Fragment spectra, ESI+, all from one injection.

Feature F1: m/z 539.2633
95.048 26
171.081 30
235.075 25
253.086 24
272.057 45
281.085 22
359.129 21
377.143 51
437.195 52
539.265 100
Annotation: Ion formula probably C31H39O8+. A better scan would help confirm this. Eluted at 7.5 min.
Peaks:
  95.048: C6H7O+
  171.081: C12H11O+
  235.075: C16H11O2+
  253.086: C16H13O3+
  437.195: C26H29O6+
  539.265: C31H39O8+ (precursor)

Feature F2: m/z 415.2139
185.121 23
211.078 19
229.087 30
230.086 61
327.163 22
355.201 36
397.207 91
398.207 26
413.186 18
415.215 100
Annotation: Ion formula probably C24H31O6+. A better scan would help confirm this. Much of the strong signal is not assigned to this ion. Eluted at 7.5 min.

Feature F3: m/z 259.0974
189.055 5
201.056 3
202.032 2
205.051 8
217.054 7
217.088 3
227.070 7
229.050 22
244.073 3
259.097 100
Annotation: Ion C15H15O4+, likely [M+H]+ of C15H14O4; structure open. Eluted at 7.5 min.
Peaks:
  189.055: C11H9O3+
  201.056: C12H9O3+
  217.088: C13H13O3+
  227.070: C14H11O3+
  229.050: C13H9O4+
  259.097: C15H15O4+ (precursor)
Ranked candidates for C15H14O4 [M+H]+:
  Xanthoxyletin, COc1c2c(cc3oc(=O)ccc13)OC(C)(C)C=C2 (0.24)
  5-Methoxyseselin, COc1cc2c(c3oc(=O)ccc13)C=CC(C)(C)O2 (0.07)
  none of these (0.69)

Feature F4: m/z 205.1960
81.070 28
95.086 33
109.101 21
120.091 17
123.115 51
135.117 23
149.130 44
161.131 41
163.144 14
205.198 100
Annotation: Small ions: 135.117 C10H15+, 109.101 C8H13+, 95.086 C7H11+, 81.070 C6H9+. Eluted at 7.5 min.

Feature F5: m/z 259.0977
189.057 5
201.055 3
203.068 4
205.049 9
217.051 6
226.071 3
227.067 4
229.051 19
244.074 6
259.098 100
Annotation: Ion C15H15O4+, likely [M+H]+ of C15H14O4; structure open. Eluted at 7.5 min.
Peaks:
  201.055: C12H9O3+
  203.068: C12H11O3+
  205.049: C11H9O4+
  229.051: C13H9O4+
  259.098: C15H15O4+ (precursor)
Ranked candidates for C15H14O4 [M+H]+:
  Xanthoxyletin, COc1c2c(cc3oc(=O)ccc13)OC(C)(C)C=C2 (0.24)
  5-Methoxyseselin, COc1cc2c(c3oc(=O)ccc13)C=CC(C)(C)O2 (0.07)
  none of these (0.69)

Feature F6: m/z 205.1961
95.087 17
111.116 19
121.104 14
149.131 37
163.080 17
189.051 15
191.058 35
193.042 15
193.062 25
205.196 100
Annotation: Ion formula probably C15H25+. Eluted at 7.5 min.

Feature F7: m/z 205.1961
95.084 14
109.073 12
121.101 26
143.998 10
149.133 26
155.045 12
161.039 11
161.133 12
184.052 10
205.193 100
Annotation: Ion formula probably C15H25+. Eluted at 7.6 min.

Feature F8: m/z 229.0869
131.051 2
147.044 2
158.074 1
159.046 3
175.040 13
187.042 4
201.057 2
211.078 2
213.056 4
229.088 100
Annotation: Ion C14H13O3+, likely [M+H]+ of C14H12O3; structure open. A better scan would help confirm this. Eluted at 7.6 min.
Peaks:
  147.044: C9H7O2+
  175.040: C10H7O3+
  213.056: C13H9O3+
  229.088: C14H13O3+ (precursor)
Ranked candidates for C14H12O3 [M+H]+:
  Seselin, CC1(C)C=Cc2c(ccc3ccc(=O)oc23)O1 (0.08)
  angenomalin, C=C(C)C1Cc2c(ccc3ccc(=O)oc23)O1 (0.07)
  none of these (0.85)

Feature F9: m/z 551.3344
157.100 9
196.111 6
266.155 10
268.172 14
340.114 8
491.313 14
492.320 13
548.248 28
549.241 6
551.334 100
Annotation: Ion formula C32H48NaO6+; adduct and structure open. A better scan would help confirm this. Eluted at 7.6 min.

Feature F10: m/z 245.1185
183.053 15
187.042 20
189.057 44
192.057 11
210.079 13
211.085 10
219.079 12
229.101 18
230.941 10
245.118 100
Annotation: Ion formula probably C15H17O3+. A better scan would help confirm this. Eluted at 7.6 min.

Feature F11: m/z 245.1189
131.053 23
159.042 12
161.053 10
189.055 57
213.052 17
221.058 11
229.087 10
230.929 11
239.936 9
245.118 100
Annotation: [M+H]+ of C15H16O3; a weak lead is Osthole, COc1ccc2ccc(=O)oc2c1CC=C(C)C or something close to it. Eluted at 7.6 min.

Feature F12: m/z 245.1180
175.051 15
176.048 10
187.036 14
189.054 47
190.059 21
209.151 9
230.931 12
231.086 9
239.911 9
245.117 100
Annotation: Ion C15H17O3+, likely [M+H]+ of C15H16O3; structure open. Eluted at 7.7 min.

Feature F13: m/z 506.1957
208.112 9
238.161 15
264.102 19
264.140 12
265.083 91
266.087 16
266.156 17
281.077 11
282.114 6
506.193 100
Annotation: Ion formula probably C30H29NNaO5+. Eluted at 7.7 min.
Peaks:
  208.112: C15H14N+
  238.161: C17H20N+
  264.140: C18H18NO+
  266.156: C18H20NO+
  281.077: C15H14NaO4+
  282.114: C17H16NO3+
  506.193: C30H29NNaO5+ (precursor)
Ranked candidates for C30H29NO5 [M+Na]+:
  COc1ccc2ccc(=O)oc2c1C=CC1(C)CC(C=C(C)C)c2c(c3ccccc3n(C)c2=O)O1 (in silico) (0.14)
  none of these (0.86)

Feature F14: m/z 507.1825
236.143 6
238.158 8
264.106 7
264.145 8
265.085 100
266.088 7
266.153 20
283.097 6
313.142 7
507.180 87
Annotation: Ion formula probably C30H28NaO6+. Another ion of the same compound would help confirm this. Eluted at 7.7 min.
Peaks:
  283.097: C17H15O4+
  507.180: C30H28NaO6+ (precursor)

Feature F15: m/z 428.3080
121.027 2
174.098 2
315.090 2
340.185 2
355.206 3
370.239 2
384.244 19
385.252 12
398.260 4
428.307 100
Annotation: Ion formula probably C29H38N3+. A better scan would help confirm this. Eluted at 7.7 min.
Peaks:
  384.244: C26H30N3+
  398.260: C27H32N3+
  428.307: C29H38N3+ (precursor)

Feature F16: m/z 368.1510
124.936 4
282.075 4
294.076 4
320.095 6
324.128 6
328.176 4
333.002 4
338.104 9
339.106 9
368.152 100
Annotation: Ion formula C21H22NO5+; adduct and structure open. A better scan would help confirm this. Eluted at 7.7 min.

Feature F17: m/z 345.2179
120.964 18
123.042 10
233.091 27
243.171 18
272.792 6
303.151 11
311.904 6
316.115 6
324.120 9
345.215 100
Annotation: Ion formula C16H35NaO4P+; adduct and structure open. A better scan would help confirm this. Eluted at 7.8 min.

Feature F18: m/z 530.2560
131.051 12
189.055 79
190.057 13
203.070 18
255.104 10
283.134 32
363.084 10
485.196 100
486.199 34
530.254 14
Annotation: Losses from the precursor: C2H7N to 485.196. Eluted at 7.8 min.

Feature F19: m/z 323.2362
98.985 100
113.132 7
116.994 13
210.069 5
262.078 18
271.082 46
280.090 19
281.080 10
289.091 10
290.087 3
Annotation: Tentatively Bis(2-ethylhexyl) phosphate, CCCCC(CC)COP(=O)(O)OCC(CC)CCCC (C16H35O4P, [M+H]+). Much of the strong signal is not assigned to this ion. Eluted at 7.8 min.

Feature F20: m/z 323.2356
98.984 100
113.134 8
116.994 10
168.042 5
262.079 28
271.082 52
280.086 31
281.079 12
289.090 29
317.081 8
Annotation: Tentatively Bis(2-ethylhexyl) phosphate, CCCCC(CC)COP(=O)(O)OCC(CC)CCCC (C16H35O4P, [M+H]+). Much of the strong signal is not assigned to this ion. Eluted at 7.8 min.

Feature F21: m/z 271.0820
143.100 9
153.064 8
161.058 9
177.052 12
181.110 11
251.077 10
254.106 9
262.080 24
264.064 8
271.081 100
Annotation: Losses from the precursor: HF to 251.077. Eluted at 7.8 min.

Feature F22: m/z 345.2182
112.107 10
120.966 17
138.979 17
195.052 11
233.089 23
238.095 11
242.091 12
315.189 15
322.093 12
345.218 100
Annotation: Ion formula probably C16H35NaO4P+. A better scan would help confirm this. Much of the strong signal is not assigned to this ion. Eluted at 7.8 min.

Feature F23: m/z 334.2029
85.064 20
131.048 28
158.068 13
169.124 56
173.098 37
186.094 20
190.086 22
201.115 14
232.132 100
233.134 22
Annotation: Ion C19H28NO4+, likely [M+H]+ of C19H27NO4; structure open. Eluted at 7.9 min.
Peaks:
  85.064: C5H9O+
  131.048: C9H7O+
  190.086: C11H12NO2+
  232.132: C14H18NO2+

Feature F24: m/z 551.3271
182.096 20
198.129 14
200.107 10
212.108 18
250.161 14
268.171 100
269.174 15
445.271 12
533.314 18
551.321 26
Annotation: Losses from the precursor: H2O to 533.314. Formula candidates: C28H47N4O5S+ (score 0.19, explains 94%). Eluted at 7.9 min.

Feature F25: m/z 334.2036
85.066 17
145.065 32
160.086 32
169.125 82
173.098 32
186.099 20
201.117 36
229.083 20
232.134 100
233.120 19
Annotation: Ion formula C19H28NO4+; adduct and structure open. A better scan would help confirm this. Much of the strong signal is not assigned to this ion. Eluted at 7.9 min.

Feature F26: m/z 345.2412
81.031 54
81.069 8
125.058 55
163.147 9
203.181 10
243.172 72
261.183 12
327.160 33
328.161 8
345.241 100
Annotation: Ion C20H34NaO3+, likely [M+Na]+ of C20H34O3; structure open. Eluted at 8.0 min.
Peaks:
  81.031: C3H6NaO+
  81.069: C6H9+
  125.058: C5H10NaO2+
  243.172: C15H24NaO+
  345.241: C20H34NaO3+ (precursor)

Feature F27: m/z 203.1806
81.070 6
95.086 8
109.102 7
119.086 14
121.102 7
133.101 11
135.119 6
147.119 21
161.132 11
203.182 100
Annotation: Losses from the precursor: C3H6 to 161.132, C4H8 to 147.119, C5H8 to 135.119. Small ions: 161.132 C12H17+, 133.101 C10H13+, 121.102 C9H13+, 119.086 C9H11+, 109.102 C8H13+, 95.086 C7H11+, 81.070 C6H9+. Eluted at 8.0 min.

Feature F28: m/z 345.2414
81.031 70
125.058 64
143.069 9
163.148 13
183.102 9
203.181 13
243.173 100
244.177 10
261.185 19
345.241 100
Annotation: Ion C20H34NaO3+, likely [M+Na]+ of C20H34O3; structure open. Eluted at 8.0 min.
Peaks:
  81.031: C3H6NaO+
  125.058: C5H10NaO2+
  163.148: C12H19+
  183.102: C10H15O3+
  203.181: C15H23+
  261.185: C17H25O2+
  345.241: C20H34NaO3+ (precursor)
Ranked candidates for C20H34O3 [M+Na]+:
  CC(C)CC(=O)OC1CC2(C)OC(C)(C)C1CC1C(C)CCC12 (0.11)
  CC1=CCC2(C)CCC(O)(C(C)C)C2C(OC(=O)CC(C)C)C1 (0.05)
  CCC(C)C(=O)OC(C)(C)C12CC3CC(C1)C(C(C)(C)O)(C3)C2 (0.04)
  none of these (0.80)

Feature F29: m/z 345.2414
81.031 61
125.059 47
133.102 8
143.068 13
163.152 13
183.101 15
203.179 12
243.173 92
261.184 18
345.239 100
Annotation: Ion C20H34NaO3+, likely [M+Na]+ of C20H34O3; structure open. Eluted at 8.1 min.
Peaks:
  81.031: C3H6NaO+
  133.102: C10H13+
  143.068: C5H12NaO3+
  183.101: C10H15O3+
  203.179: C15H23+
  345.239: C20H34NaO3+ (precursor)
Ranked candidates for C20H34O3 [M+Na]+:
  CC(C)CC(=O)OC1CC2(C)OC(C)(C)C1CC1C(C)CCC12 (0.11)
  CC1=CCC2(C)CCC(O)(C(C)C)C2C(OC(=O)CC(C)C)C1 (0.05)
  CCC(C)C(=O)OC(C)(C)C12CC3CC(C1)C(C(C)(C)O)(C3)C2 (0.04)
  none of these (0.80)

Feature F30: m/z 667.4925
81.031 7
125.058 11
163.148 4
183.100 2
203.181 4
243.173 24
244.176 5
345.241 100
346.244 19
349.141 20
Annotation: Ion formula probably C40H68NaO6+. Eluted at 8.1 min.
Peaks:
  81.031: C3H6NaO+
  125.058: C5H10NaO2+
  203.181: C15H23+

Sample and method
Organism: Citrus sinensis
Instrument: maXis 4G
Preparation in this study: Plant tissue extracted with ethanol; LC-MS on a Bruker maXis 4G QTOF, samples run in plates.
Sample: genotype: rootstock: Swingle; strain: Hamlin; material: Roots; hlb disease rating: 3.5
Data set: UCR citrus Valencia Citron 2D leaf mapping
